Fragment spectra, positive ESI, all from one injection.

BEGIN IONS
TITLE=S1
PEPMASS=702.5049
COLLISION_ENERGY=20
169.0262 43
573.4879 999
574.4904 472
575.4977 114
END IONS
[M+NH4]+ of C38H69O8P; probably CCC=CCC=CCC=CCCCCCCCC(=O)OC(COC(=O)CCCCCCCCCCCCCCC)COP(=O)(O)OC or a near isomer. Likely class: Glycerophospholipids. Retention time: 3.9 min.
Possible structures for C38H69O8P [M+NH4]+ (probability): CCC=CCC=CCC=CCCCCCCCC(=O)OC(COC(=O)CCCCCCCCCCCCCCC)COP(=O)(O)OC, p=0.79; CCC=CCC=CCC=CCCCCCCCC(=O)OCC(COP(=O)(O)OC)OC(=O)CCCCCCCCCCCCCCC (in silico), p=0.03; other, p=0.18
Peaks: 169.0262: C4H10O5P+; 573.4879: C37H65O4+ (CH8NO4P lost)

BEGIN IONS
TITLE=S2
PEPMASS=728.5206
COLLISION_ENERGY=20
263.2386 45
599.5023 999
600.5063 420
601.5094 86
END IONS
[M+NH4]+ of C40H71O8P; a weak lead is CCCCCC=CCC=CCCCCCCCC(=O)OCC(COP(=O)(O)OC)OC(=O)CCCCCCCC=CCC=CCCCCC or something close to it. Retention time: 3.9 min.
Possible structures for C40H71O8P [M+NH4]+ (probability): CCCCCC=CCC=CCCCCCCCC(=O)OCC(COP(=O)(O)OC)OC(=O)CCCCCCCC=CCC=CCCCCC, p=0.66; other, p=0.34
Peaks: 599.5023: C39H67O4+ (CH8NO4P lost)

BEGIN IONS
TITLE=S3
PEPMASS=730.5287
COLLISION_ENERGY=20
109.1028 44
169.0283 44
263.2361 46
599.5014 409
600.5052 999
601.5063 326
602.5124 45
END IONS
Candidate ion formulas, none certain: C40H76NO8S+ 0.34. Retention time: 3.9 min.

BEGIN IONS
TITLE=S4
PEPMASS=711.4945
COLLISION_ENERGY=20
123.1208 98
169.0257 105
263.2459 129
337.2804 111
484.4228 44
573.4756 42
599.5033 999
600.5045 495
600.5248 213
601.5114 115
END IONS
[M+H]+ of C40H71O8P; probably CCCCCC=CCC=CCCCCCCCC(=O)OCC(COP(=O)(O)OC)OC(=O)CCCCCCCC=CCC=CCCCCC or a near isomer. Likely class: Glycerophospholipids. Retention time: 4.0 min.
Possible structures for C40H71O8P [M+H]+ (probability): CCCCCC=CCC=CCCCCCCCC(=O)OCC(COP(=O)(O)OC)OC(=O)CCCCCCCC=CCC=CCCCCC, p=0.33; CCC=CCC=CCC=CCCCCCCCCCC(=O)OC(COC(=O)CCCCCCCC=CCCCCCC)COP(=O)(O)OC, p=0.23; CCC=CCC=CCC=CCCCCCC(=O)OC(COC(=O)CCCCCCCCCC=CCCCCCCCC)COP(=O)(O)OC, p=0.05; CCC=CCC=CCC=CCCCCCCCC(=O)OC(COC(=O)CCCCCCCC=CCCCCCCCC)COP(=O)(O)OC, p=0.05; CCCCC=CCCCCCCCC(=O)OCC(COP(=O)(O)OC)OC(=O)CCCCCCCCC=CCC=CCC=CCCCCC, p=0.04; other, p=0.30
Peaks: 169.0257: C4H10O5P+; 599.5033: C39H67O4+ (CH5O4P lost)

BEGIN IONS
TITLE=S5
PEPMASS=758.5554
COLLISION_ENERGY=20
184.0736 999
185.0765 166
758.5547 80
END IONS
A weak lead: PC 34:3, C42H78NO8P, [M+H]+. The selected precursor is its M+2 isotope peak. Retention time: 4.0 min.

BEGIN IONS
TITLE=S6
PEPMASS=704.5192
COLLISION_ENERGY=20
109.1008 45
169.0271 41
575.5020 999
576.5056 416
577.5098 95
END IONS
[M+NH4]+ of C38H71O8P; a weak lead is CCCCCC=CCC=CCCCCCCCC(=O)OC(COC(=O)CCCCCCCCCCCCCCC)COP(=O)(O)OC or something close to it. Likely class: Glycerophospholipids. Retention time: 4.1 min.
Possible structures for C38H71O8P [M+NH4]+ (probability): CCCCCC=CCC=CCCCCCCCC(=O)OC(COC(=O)CCCCCCCCCCCCCCC)COP(=O)(O)OC, p=0.51; CCCCCC=CCC=CCCCCCCCC(=O)OCC(COP(=O)(O)OC)OC(=O)CCCCCCCCCCCCCCC (in silico), p=0.05; CCCCCCC=CCC=CCCCCCCCC(=O)OC(COC(=O)CCCCCCCCCCCCCC)COP(=O)(O)OC, p=0.03; other, p=0.41
Peaks: 109.1008: C8H13+; 575.5020: C37H67O4+ (CH8NO4P lost)

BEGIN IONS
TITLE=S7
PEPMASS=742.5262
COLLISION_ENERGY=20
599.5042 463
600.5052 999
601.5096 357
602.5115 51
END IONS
Best ion formula, uncertain: C41H75NO8P+. The selected precursor is its M+2 isotope peak. Retention time: 4.1 min.

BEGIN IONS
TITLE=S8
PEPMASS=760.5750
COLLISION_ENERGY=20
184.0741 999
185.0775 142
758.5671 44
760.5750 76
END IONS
Likely the lipid PC 34:2 (C42H80NO8P, [M+H]+). The selected precursor is its M+2 isotope peak. Retention time: 4.2 min.

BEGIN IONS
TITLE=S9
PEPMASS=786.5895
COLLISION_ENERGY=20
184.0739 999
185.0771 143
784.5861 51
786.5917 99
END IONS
Likely the lipid PC 36:3 (C44H82NO8P, [M+H]+). The selected precursor is its M+2 isotope peak. Retention time: 4.3 min.

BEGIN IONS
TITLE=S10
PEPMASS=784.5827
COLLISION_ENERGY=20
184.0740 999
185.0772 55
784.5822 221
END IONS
Ion C44H83NO8P+, likely [M+H]+ of C44H82NO8P; structure open. Likely class: Glycerophospholipids. Retention time: 4.3 min.
Peaks: 184.0740: C5H15NO4P+; 784.5822: precursor

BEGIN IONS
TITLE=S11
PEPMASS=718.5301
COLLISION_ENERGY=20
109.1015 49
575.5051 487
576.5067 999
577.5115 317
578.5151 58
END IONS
Composition C39H75NO8P+; not identified further. The selected precursor is its M+2 isotope peak. Retention time: 4.3 min.

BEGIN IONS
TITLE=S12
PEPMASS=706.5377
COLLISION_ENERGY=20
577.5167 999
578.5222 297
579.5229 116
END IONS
[M+NH4]+ of C38H73O8P; probably CCCCCCCCC=CCCCCCCCC(=O)OC(COC(=O)CCCCCCCCCCCCCCC)COP(=O)(O)OC or a near isomer. Likely class: Glycerophospholipids. Retention time: 4.4 min.
Possible structures for C38H73O8P [M+NH4]+ (probability): CCCCCCCCC=CCCCCCCCC(=O)OC(COC(=O)CCCCCCCCCCCCCCC)COP(=O)(O)OC, p=0.73; other, p=0.27
Peaks: 577.5167: C37H69O4+ (CH8NO4P lost)

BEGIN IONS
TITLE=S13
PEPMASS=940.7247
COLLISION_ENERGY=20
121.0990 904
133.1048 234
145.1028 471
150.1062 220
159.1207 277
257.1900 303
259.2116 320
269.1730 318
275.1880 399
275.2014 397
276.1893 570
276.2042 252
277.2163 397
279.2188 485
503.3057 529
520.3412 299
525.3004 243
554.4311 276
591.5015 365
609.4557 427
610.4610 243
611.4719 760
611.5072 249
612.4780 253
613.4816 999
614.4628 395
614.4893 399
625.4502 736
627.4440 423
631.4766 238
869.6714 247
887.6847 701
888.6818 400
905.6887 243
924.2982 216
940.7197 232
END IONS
Composition C57H98NO9+; not identified further. Likely class: Glycerolipids. A better scan would help confirm this. Retention time: 4.5 min.
Peaks: 257.1900: C18H25O+; 275.1880: C17H25NO2+•; 275.2014: C18H27O2+; 277.2163: C18H29O2+; 279.2188: C17H29NO2+•; 503.3057: C32H41NO4+•; 520.3412: C30H48O7+•; 554.4311: C36H58O4+•; 610.4610: C39H62O5+•; 613.4816: C39H65O5+; 614.4628: C34H64NO8+; 614.4893: C39H66O5+•; 627.4440: C35H63O9+; 631.4766: C35H67O9+; 869.6714: C53H91NO8+•; 887.6847: C53H93NO9+•; 888.6818: C57H92O7+•; 905.6887: C57H93O8+ (H2O + NH3 lost); 940.7197: precursor

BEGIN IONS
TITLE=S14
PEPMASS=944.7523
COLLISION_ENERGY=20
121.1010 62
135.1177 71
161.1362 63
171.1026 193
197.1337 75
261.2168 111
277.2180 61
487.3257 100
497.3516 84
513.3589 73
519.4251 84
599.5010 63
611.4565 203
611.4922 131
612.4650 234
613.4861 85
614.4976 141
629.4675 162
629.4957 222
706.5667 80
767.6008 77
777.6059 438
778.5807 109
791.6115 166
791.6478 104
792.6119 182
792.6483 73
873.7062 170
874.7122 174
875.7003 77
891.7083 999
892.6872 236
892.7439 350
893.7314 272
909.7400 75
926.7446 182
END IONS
Losses from the precursor: H2O to 926.7446. By mass alone: 171.1026 C9H15O3+, 135.1177 C10H15+, 121.1010 C9H13+. Retention time: 4.6 min.

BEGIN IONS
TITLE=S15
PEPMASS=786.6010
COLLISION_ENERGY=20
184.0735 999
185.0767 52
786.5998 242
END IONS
Best ion formula, uncertain: C44H85NO8P+. Likely class: Glycerophospholipids. Retention time: 4.6 min.
Peaks: 184.0735: C5H15NO4P+; 786.5998: precursor

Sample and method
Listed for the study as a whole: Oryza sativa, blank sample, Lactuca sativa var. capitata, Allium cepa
Mass spectrometer: Waters Xevo G2 Q-Tof
Sample: tissue: seed; organism: Glycine max; biomaterial provider: NARO Genebank; cultivar: Masshokutou; bio material: MAFF:JP27603
Dataset: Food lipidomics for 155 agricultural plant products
